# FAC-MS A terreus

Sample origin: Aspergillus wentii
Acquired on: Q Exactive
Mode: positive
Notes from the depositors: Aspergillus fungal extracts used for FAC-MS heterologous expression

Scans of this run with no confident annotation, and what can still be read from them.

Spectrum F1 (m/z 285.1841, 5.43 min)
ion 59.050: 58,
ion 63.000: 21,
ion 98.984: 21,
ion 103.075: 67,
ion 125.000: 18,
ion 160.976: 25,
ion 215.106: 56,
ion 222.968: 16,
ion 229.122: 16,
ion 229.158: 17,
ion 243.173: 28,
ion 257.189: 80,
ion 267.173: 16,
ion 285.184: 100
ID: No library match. No confident formula. By mass alone: 103.075 C5H11O2+.

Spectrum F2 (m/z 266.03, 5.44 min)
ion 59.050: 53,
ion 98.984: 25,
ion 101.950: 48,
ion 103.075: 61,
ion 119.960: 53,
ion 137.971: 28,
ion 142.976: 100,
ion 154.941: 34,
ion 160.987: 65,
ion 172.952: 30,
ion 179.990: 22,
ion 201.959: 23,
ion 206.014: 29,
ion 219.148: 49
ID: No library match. No confident formula.

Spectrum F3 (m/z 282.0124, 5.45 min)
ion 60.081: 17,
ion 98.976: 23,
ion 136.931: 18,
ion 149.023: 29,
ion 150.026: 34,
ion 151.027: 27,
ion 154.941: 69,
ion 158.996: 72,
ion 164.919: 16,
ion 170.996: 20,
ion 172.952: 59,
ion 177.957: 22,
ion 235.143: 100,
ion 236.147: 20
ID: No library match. No confident formula.
